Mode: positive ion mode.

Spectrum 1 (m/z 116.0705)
- very strong: 70.0652 [C4H8N+]
- strong: 116.0705 [C5H10NO2+ precursor]
- weak: 53.9614
What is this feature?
Ion C5H10NO2+, likely [M+H]+ of C5H9NO2; structure open. Likely class: Carboxylic acids and derivatives. Retention time: 676 s. CE 40.
Chance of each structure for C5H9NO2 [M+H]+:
Proline, O=C(O)C1CCCN1: 0.34
Allylglycine, C=CCC(N)C(=O)O: 0.03
not listed: 0.63

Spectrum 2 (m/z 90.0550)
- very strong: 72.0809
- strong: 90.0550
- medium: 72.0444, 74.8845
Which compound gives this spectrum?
Ion C3H8NO2+, likely [M+H]+ of C3H7NO2; structure open. Retention time: 648 s. CE 40.

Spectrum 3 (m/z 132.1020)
- very strong: 86.0965 [C5H12N+]
- medium: 69.0700 [C5H9+]
Best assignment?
[M+H]+ of C6H13NO2; a weak lead is Isoleucine, CCC(C)C(N)C(=O)O or something close to it. Likely class: Carboxylic acids and derivatives. Retention time: 669 s. CE 40.
Chance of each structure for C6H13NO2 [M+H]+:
Isoleucine, CCC(C)C(N)C(=O)O: 0.26
Leucine, CC(C)CC(N)C(=O)O: 0.09
Norleucine, CCCCC(N)C(=O)O: 0.03
not listed: 0.62

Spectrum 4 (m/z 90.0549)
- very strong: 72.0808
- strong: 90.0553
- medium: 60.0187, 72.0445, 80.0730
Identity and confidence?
Ion C3H8NO2+, likely [M+H]+ of C3H7NO2; structure open. Retention time: 659 s. CE 40.

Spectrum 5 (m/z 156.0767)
- very strong: 110.0714 [C5H8N3+]
- medium: 66.9614, 102.0435, 153.8090, 156.0768 [C6H10N3O2+ precursor]
Best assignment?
Ion C6H10N3O2+, likely [M+H]+ of C6H9N3O2; structure open. Retention time: 661 s. CE 40.
Chance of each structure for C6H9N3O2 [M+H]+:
histidine, NC(Cc1c[nH]cn1)C(=O)O: 0.34
3-(1-Pyrazolyl)-alanine, NC(Cn1cccn1)C(=O)O: 0.05
Cc1ncc(N)n1CC(=O)O (in silico): 0.04
not listed: 0.57

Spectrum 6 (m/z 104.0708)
- very strong: 58.0655 [C3H8N+], 60.0811 [C3H10N+], 62.9820, 87.0441 [C4H7O2+]
- strong: 86.0601 [C4H8NO+]
- medium: 69.0336 [C4H5O+], 84.0725, 94.9230, 104.0701 [C4H10NO2+ precursor]
Best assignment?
Ion C4H10NO2+, likely [M+H]+ of C4H9NO2; structure open. The spectrum may be mixed. Retention time: 666 s. CE 40.
Chance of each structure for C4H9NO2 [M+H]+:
gamma-Aminobutyric acid, NCCCC(=O)O: 0.32
2-aminobutyric acid, CCC(N)C(=O)O: 0.03
not listed: 0.65

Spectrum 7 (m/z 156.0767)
- very strong: 110.0713 [C5H8N3+]
- medium: 83.0602 [C4H7N2+], 156.0771 [C6H10N3O2+ precursor]
- weak: 75.0908, 85.8823, 104.9729
What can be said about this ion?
Ion C6H10N3O2+, likely [M+H]+ of C6H9N3O2; structure open. Retention time: 648 s. CE 40.
Chance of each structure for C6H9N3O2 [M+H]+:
histidine, NC(Cc1c[nH]cn1)C(=O)O: 0.15
not listed: 0.85

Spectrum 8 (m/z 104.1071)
- very strong: 104.1070 [C5H14NO+ precursor]
- medium: 58.0654 [C3H8N+], 60.0810 [C3H10N+], 62.9820, 64.0160, 87.0442
- weak: 69.0336, 86.0602
What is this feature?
[M]+ of C5H14NO; a weak lead is Choline, C[N+](C)(C)CCO or something close to it. Likely class: Organonitrogen compounds. Retention time: 651 s. CE 40.
Chance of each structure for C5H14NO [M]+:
Choline, C[N+](C)(C)CCO: 0.46
not listed: 0.54

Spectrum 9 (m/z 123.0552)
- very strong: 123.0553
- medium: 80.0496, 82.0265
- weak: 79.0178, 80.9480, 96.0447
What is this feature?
Tentative composition C6H7N2O+. The spectrum may be mixed. Retention time: 672 s. CE 40.

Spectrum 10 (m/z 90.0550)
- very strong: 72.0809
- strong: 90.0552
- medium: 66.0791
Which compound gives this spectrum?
Ion formula C3H8NO2+; adduct and structure open. This scan alone may not settle the call. Some main peaks are unassigned, so the spectrum may be mixed. Retention time: 671 s. CE 40.

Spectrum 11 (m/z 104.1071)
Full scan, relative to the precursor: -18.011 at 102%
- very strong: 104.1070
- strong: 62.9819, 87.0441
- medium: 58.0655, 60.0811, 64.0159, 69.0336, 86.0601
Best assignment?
Ion formula C5H14NO+; adduct and structure open. Retention time: 679 s. CE 40.

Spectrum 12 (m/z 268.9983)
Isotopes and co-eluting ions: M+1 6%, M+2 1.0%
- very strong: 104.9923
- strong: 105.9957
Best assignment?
Likely salt cluster ion: C6H9O6Na4+. This scan alone may not settle the call. Retention time: 668 s. CE 40.

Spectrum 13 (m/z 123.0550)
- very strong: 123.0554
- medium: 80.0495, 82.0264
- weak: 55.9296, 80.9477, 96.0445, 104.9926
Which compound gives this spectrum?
Tentative composition C6H7N2O+. The spectrum may be mixed. Retention time: 646 s. CE 40.

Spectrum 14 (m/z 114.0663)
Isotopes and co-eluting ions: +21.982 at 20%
- very strong: 114.0663 [C4H8N3O+ precursor]
- medium: 86.0713 [C3H8N3+]
- weak: 55.9506, 71.0291, 72.0443 [C3H6NO+], 79.0541
What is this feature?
Ion C4H8N3O+, likely [M+H]+ of C4H7N3O; structure open. Retention time: 679 s. CE 40.
Chance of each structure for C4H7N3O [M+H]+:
Creatinine, Cn1cc(O)nc1N: 0.25
not listed: 0.75

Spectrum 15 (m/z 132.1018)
- very strong: 86.0965 [C5H12N+]
- medium: 69.0700 [C5H9+]
What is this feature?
[M+H]+ of C6H13NO2; a weak lead is Isoleucine, CCC(C)C(N)C(=O)O or something close to it. Likely class: Carboxylic acids and derivatives. Retention time: 658 s. CE 40.
Chance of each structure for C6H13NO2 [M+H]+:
Isoleucine, CCC(C)C(N)C(=O)O: 0.26
Leucine, CC(C)CC(N)C(=O)O: 0.09
Norleucine, CCCCC(N)C(=O)O: 0.03
not listed: 0.62

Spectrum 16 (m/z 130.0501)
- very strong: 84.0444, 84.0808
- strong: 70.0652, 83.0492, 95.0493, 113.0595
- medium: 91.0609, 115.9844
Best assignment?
Ion C5H8NO3+, likely [M+H]+ of C5H7NO3; structure open. Retention time: 658 s. CE 40.

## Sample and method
Sample origin: Mus musculus
Acquired on: Thermo Q Exactive Plus Orbitrap
Material: bone marrow-derived macrophages
Genotype: ApoE knockout
Treatment: untreated
This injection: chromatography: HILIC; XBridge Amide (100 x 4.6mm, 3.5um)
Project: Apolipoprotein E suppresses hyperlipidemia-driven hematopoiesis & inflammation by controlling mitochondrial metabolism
